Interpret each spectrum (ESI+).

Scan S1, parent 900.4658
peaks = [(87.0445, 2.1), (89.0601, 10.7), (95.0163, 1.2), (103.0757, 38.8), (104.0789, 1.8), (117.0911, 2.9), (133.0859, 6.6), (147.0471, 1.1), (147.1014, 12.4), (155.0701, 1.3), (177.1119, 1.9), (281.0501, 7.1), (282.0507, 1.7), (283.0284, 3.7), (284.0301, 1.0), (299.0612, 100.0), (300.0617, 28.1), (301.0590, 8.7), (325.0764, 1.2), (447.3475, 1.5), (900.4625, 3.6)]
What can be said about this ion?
Likely siloxane background ion. Confidence 0.95. Retention 7.5 min.

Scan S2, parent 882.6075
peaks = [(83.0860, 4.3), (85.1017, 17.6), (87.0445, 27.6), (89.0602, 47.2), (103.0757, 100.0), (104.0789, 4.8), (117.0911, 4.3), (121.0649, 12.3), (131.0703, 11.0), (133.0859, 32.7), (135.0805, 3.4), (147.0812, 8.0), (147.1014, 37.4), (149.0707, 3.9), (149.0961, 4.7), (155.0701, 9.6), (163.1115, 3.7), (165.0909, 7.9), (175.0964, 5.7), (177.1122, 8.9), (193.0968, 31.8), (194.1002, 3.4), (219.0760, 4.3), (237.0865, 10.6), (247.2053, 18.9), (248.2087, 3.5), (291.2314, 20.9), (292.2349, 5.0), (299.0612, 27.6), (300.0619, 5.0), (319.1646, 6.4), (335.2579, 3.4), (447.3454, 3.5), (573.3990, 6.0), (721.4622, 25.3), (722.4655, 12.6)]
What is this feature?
Fragments with one fitting formula: 89.0602 C4H9O2+, 87.0445 C4H7O2+, 85.1017 C6H13+. Possible markers: 89.0602 (polyethylene glycol unit). Retention 7.5 min.

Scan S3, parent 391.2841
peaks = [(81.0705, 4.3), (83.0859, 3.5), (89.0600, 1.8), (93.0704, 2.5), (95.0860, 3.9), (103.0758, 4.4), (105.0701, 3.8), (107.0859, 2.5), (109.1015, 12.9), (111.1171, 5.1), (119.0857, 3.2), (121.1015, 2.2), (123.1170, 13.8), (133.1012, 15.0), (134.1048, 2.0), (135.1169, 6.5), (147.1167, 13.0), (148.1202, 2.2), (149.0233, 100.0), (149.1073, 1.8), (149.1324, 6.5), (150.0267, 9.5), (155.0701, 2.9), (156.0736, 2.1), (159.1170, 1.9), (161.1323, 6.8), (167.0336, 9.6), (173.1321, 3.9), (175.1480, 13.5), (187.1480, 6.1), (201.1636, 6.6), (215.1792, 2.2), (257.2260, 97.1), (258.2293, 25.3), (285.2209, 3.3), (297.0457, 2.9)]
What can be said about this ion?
Tentatively CC(C)C1=CC2=CCC3C(C)(C(=O)OCCOCCO)CCCC3(C)C2CC1 or a related isomer (C24H38O4, [M+H]+). Confidence 0.51. Retention 7.5 min.
Annotated peaks: m/z 81.0705 C6H9+; m/z 103.0758 C5H11O2+; m/z 109.1015 C8H13+; m/z 111.1171 C8H15+; m/z 123.1170 C9H15+; m/z 135.1169 C10H15+; m/z 147.1167 C11H15+; m/z 149.0233 C8H5O3+; m/z 149.1324 C11H17+; m/z 161.1323 C12H17+; m/z 167.0336 C8H7O4+; m/z 175.1480 C13H19+; m/z 187.1480 C14H19+; m/z 201.1636 C15H21+; m/z 257.2260 C19H29+
Structure candidates for C24H38O4 [M+H]+, most likely first: CC(C)C1=CC2=CCC3C(C)(C(=O)OCCOCCO)CCCC3(C)C2CC1 0.38; COCC(O)COC(=O)C1(C)CCCC2(C)C3CCC(C(C)C)=CC3=CCC12 0.05; C=CC1(C)CCC2C(=CCC3C(C)(C(=O)OCCOCCO)CCCC23C)C1 (in silico) 0.03; other 0.54

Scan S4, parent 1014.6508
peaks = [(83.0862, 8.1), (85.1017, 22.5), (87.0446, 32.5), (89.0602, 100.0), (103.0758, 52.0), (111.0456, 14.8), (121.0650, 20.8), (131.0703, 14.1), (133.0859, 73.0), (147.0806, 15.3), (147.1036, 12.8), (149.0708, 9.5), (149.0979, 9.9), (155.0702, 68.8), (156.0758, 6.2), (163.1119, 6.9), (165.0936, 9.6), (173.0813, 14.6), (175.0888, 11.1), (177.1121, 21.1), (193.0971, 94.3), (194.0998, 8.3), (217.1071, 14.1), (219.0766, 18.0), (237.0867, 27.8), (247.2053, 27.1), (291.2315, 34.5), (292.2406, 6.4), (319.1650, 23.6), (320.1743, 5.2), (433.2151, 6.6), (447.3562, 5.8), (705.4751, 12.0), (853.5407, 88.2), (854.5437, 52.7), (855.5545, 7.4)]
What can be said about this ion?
Fragments with one fitting formula: 111.0456 C6H7O2+, 89.0602 C4H9O2+, 87.0446 C4H7O2+, 85.1017 C6H13+, 83.0862 C6H11+. Possible markers: 89.0602 (polyethylene glycol unit). Retention 7.5 min.

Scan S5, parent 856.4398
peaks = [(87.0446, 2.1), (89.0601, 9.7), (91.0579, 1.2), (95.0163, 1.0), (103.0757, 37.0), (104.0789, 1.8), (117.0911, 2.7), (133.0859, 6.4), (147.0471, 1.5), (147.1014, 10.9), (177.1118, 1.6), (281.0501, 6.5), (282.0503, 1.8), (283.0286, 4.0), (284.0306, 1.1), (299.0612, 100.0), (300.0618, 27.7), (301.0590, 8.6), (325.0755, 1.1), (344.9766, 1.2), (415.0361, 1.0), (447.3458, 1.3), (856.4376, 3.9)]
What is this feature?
Likely siloxane background ion. Confidence 0.95. Retention 7.5 min.

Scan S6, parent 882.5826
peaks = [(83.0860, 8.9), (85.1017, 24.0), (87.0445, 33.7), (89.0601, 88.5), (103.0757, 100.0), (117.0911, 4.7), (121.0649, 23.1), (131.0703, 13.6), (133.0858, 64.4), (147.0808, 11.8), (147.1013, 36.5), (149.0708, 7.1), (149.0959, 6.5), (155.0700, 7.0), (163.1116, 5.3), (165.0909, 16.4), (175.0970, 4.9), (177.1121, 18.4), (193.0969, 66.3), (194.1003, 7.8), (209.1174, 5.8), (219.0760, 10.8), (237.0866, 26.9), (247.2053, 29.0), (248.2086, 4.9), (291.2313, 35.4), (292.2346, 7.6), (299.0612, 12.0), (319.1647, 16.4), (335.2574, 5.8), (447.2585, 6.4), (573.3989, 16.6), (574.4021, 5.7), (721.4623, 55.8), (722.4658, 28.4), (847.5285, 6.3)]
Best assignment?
Best ion formula, uncertain: C44H84NO16+. Confidence 0.69. Retention 7.5 min.
Annotated peaks: m/z 83.0860 C6H11+; m/z 85.1017 C6H13+; m/z 87.0445 C4H7O2+; m/z 89.0601 C4H9O2+; m/z 103.0757 C5H11O2+; m/z 117.0911 C6H13O2+; m/z 121.0649 C8H9O+; m/z 131.0703 C6H11O3+; m/z 147.0808 C10H11O+; m/z 147.1013 C7H15O3+; m/z 149.0959 C10H13O+; m/z 163.1116 C11H15O+; m/z 165.0909 C10H13O2+; m/z 175.0970 C8H15O4+; m/z 177.1121 C8H17O4+; m/z 209.1174 C12H17O3+; m/z 247.2053 C17H27O+; m/z 291.2313 C19H31O2+; m/z 299.0612 C9H15O11+; m/z 335.2574 C21H35O3+; m/z 447.2585 C22H39O9+; m/z 573.3989 C31H57O9+; m/z 721.4623 C33H69O16+; m/z 722.4658 C36H68NO13+

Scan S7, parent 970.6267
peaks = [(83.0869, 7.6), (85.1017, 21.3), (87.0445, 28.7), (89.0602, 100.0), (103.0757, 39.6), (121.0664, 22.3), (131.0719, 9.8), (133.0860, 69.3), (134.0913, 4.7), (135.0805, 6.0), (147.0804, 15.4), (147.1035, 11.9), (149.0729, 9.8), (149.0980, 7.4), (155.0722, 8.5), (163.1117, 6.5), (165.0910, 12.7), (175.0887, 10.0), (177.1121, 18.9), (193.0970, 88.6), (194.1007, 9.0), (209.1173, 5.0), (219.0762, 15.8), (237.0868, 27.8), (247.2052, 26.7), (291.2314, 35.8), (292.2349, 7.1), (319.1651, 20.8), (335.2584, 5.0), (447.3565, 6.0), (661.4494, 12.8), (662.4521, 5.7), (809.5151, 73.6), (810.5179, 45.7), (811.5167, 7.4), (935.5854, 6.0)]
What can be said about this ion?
Fragments with one fitting formula: 89.0602 C4H9O2+, 87.0445 C4H7O2+, 85.1017 C6H13+, 83.0869 C6H11+. Possible markers: 89.0602 (polyethylene glycol unit). Retention 7.6 min.

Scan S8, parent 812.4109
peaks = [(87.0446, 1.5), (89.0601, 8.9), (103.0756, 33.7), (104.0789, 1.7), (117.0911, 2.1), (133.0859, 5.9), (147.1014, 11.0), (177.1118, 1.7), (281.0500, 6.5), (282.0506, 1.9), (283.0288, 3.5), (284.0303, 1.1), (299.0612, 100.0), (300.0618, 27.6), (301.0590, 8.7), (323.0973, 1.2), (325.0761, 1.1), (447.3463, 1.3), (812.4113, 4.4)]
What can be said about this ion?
Likely siloxane background ion. Confidence 0.95. Retention 7.6 min.

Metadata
Species: Homo sapiens
Instrument: Q Exactive
Preparation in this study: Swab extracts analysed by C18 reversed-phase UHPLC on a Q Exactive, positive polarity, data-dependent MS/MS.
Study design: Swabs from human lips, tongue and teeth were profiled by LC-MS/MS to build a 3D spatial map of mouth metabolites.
Material: mouth swab
Method: C18 RP-UHPLC, Q Exactive, positive mode
Title: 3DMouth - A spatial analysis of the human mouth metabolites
